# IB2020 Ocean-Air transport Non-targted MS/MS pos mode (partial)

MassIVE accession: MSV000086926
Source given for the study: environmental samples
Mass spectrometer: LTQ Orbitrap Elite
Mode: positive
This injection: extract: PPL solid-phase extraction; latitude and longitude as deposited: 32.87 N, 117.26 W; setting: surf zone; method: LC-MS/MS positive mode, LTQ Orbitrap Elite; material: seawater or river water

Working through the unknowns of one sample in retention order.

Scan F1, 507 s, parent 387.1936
[(83.049 4) = C5H7O+ / (175.015 25) = C8H8KO2+ / (231.078 11) = C12H16KO2+ / (275.068 15) = C13H16KO4+ / (331.130 100) = C17H24KO4+ (C4H8 lost)]
Interpretation: Best ion formula, uncertain: C21H32KO4+. Another ion of the same compound would help confirm this. Confidence 0.54.

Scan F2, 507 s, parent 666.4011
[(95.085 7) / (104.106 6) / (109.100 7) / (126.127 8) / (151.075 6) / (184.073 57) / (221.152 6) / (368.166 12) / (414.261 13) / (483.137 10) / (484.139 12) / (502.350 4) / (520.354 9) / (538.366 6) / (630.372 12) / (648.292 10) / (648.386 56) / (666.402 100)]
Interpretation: Small ions: 151.075 C9H11O2+, 109.100 C8H13+, 104.106 C5H14NO+, 95.085 C7H11+.

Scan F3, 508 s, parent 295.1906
[(83.085 5) = C6H11+ / (85.028 30) = C4H5O2+ / (101.023 18) = C4H5O3+ / (133.101 5) = C10H13+ / (139.112 18) = C9H15O+ / (161.096 5) = C11H13O+ / (165.054 5) = C9H9O3+ / (175.112 15) = C12H15O+ / (179.107 8) = C11H15O2+ / (193.122 25) = C12H17O2+ / (195.174 6) = C13H23O+ / (203.106 13) / (221.117 100) = C13H17O3+ (C4H10O lost) / (239.127 36) = C13H19O4+ (C4H8 lost) / (249.184 6) = C16H25O2+ (CH2O2 lost) / (295.191 12) = precursor]
Interpretation: Likely formula C17H26O4 ([M+H]+, ion C17H27O4+). Confidence 0.87.

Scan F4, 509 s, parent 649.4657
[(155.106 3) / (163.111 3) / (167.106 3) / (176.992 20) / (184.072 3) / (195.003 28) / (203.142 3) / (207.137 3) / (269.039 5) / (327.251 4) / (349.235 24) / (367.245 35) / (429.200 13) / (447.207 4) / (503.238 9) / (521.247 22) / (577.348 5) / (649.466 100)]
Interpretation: Best ion formula, uncertain: C36H66NaO8+. Another ion of the same compound would help confirm this.

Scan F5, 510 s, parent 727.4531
[(56.978 6) / (76.012 7) / (96.897 5) / (121.019 5) / (153.920 5) / (160.065 5) / (177.883 5) / (197.160 5) / (204.248 5) / (315.192 5) / (358.438 5) / (405.273 6) = C23H37N2O4+ / (541.404 6) / (547.490 6) / (623.932 5) / (677.413 32) = C40H57N2O7+ (CH6O2 lost) / (695.423 100) = C40H59N2O8+ (CH4O lost) / (707.870 6)]
Interpretation: Likely formula C41H62N2O9 ([M+H]+, ion C41H63N2O9+). This scan alone may not settle the call. Confidence 0.71.

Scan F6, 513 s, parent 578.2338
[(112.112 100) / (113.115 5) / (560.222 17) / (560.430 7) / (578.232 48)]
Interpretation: Losses from the precursor: H2O to 560.222. Small ions: 112.112 C7H14N+.

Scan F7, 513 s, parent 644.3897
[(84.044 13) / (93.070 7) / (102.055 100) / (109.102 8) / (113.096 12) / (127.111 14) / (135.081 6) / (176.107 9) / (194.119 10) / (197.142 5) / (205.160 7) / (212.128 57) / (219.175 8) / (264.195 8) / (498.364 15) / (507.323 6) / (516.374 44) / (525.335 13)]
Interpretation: Small ions: 127.111 C8H15O+, 113.096 C7H13O+, 102.055 C4H8NO2+, 93.070 C7H9+, 84.044 C4H6NO+.

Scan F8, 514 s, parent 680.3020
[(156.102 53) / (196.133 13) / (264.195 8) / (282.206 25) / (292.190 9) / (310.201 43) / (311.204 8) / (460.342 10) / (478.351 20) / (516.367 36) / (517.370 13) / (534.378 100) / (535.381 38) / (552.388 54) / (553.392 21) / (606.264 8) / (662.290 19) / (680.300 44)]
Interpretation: Losses from the precursor: H2O to 662.290. Small ions: 156.102 C8H14NO2+.

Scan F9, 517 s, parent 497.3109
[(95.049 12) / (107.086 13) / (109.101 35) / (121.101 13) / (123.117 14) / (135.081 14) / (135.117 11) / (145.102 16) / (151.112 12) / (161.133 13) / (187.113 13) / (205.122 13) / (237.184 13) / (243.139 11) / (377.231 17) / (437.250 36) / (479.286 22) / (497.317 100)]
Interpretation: Small ions: 121.101 C9H13+, 109.101 C8H13+, 95.049 C6H7O+.

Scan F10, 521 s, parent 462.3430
[(104.107 44) = C5H14NO+ / (105.110 2) / (132.102 13) = C6H14NO2+ / (462.342 100) = precursor]
Interpretation: Tentatively LDGCC 14:0, CCCCCCCCCCCCCC(=O)OCC(O)COC(OCC[N+](C)(C)C)C(=O)[O-] or a related isomer (C24H47NO7, [M+H]+). Confidence 0.63.
Structure candidates for C24H47NO7 [M+H]+, most likely first: 0.63 LDGCC 14:0, CCCCCCCCCCCCCC(=O)OCC(O)COC(OCC[N+](C)(C)C)C(=O)[O-]; 0.37 not listed

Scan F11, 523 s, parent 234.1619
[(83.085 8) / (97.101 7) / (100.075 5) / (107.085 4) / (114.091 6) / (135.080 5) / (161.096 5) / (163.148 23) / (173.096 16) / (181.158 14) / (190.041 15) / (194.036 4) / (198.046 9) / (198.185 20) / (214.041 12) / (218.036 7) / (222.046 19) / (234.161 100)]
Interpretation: Best ion formula, uncertain: C12H25ClNO+.

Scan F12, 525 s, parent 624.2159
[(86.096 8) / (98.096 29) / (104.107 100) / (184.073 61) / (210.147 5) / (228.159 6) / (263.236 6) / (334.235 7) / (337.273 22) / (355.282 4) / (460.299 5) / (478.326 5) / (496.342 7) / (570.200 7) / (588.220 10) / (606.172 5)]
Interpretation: Small ions: 104.107 C5H14NO+, 98.096 C6H12N+, 86.096 C5H12N+. Often a marker: 104.107 (choline); isomers are possible.

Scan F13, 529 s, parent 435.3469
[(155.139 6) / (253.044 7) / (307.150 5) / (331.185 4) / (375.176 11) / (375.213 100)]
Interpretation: The ion is C27H47O4+. This scan alone may not settle the call.

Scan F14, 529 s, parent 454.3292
[(86.096 4) = C5H12N+ / (104.107 100) = C5H14NO+ / (184.073 27) = C5H15NO4P+ / (454.335 22)]
Interpretation: Likely the lipid LPC O-14:0 (C22H48NO6P, [M+H]+). Confidence 0.80.

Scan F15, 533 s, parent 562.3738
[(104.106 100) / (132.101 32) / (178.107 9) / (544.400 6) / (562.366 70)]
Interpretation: Candidate ion formulas, none certain: C32H52NO7+ (76% of fragment height). Under C32H52NO7+: fragments: 178.107 C7H16NO4+, 132.101 C6H14NO2+, 104.106 C5H14NO+.

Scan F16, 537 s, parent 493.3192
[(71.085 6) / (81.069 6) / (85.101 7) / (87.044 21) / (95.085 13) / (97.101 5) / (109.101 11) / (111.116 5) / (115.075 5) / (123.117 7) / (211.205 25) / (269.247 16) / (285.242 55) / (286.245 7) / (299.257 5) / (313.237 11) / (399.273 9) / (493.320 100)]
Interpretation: Candidate ion formulas, none certain: C25H49O7S+ (96% of fragment height). If right, neutral C25H48O7S, [M+H]+. Under C25H49O7S+: peaks explained: 399.273 C22H39O6+, 313.237 C18H33O4+, 299.257 C18H35O3+, 285.242 C17H33O3+, 269.247 C17H33O2+, 211.205 C14H27O+, 123.117 C9H15+, 115.075 C6H11O2+, 111.116 C8H15+, 109.101 C8H13+, 97.101 C7H13+, 95.085 C7H11+, 87.044 C4H7O2+, 85.101 C6H13+, 81.069 C6H9+, 71.085 C5H11+.

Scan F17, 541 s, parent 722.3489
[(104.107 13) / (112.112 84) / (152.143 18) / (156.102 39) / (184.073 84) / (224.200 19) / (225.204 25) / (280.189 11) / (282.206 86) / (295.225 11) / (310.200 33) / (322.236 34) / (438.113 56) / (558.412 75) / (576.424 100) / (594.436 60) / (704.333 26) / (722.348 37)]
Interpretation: Small ions: 156.102 C8H14NO2+, 152.143 C10H18N+, 112.112 C7H14N+, 104.107 C5H14NO+.

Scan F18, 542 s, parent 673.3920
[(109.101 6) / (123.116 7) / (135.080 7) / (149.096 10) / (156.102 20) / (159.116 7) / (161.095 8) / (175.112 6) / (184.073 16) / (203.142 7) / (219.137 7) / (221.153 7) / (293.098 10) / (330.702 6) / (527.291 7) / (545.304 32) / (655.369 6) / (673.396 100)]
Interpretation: Small ions: 161.095 C11H13O+, 159.116 C12H15+, 149.096 C10H13O+, 135.080 C9H11O+, 123.116 C9H15+, 109.101 C8H13+.

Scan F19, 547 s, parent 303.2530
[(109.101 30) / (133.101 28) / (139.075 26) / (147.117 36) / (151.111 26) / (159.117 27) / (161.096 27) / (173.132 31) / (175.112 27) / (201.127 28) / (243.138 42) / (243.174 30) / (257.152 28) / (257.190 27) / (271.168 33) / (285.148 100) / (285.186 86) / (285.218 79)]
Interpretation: The ion is C17H35O4+. Another ion of the same compound would help confirm this.

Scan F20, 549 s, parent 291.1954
[(249.184 100) = C16H25O2+ (C2H2O lost) / (291.195 69) = precursor]
Interpretation: The ion is C18H27O3+. This scan alone may not settle the call. Confidence 0.98.

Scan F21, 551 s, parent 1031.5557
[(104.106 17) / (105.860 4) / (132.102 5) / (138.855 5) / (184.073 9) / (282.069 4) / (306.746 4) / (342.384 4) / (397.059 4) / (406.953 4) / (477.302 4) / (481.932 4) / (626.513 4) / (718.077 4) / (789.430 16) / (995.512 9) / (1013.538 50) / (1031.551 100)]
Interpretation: Small ions: 132.102 C6H14NO2+, 104.106 C5H14NO+. Often a marker: 104.106 (choline); isomers are possible.

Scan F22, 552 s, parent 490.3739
[(104.107 54) = C5H14NO+ / (105.110 3) / (132.102 16) = C6H14NO2+ / (490.373 100) = precursor]
Interpretation: Likely LDGCC 16:0, CCCCCCCCCCCCCCCC(=O)OCC(O)COC(OCC[N+](C)(C)C)C(=O)[O-] or a close isomer (C26H51NO7, [M+H]+). Confidence 0.84.
Structure candidates for C26H51NO7 [M+H]+, most likely first: 0.84 LDGCC 16:0, CCCCCCCCCCCCCCCC(=O)OCC(O)COC(OCC[N+](C)(C)C)C(=O)[O-]; 0.16 not listed

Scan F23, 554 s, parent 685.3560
[(104.106 3) / (132.102 1) / (184.073 3) = C9H12O4+• / (343.188 1) = C19H28NaO4+ / (557.319 1) / (558.335 2) / (641.363 19) = C35H54NaO9+ (CO2 lost) / (642.367 7) / (685.353 100) = precursor]
Interpretation: Best ion formula, uncertain: C36H54NaO11+. This scan alone may not settle the call. Confidence 0.76.

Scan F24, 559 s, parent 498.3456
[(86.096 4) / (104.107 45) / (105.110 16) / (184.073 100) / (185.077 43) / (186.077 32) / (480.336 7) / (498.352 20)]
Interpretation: Best ion formula, uncertain: C24H51NO7P+. The selected precursor is its M+2 isotope peak. Confidence 0.74.

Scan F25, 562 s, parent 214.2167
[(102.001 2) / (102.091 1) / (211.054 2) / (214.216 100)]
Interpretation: The ion is C13H28NO+. This scan alone may not settle the call.
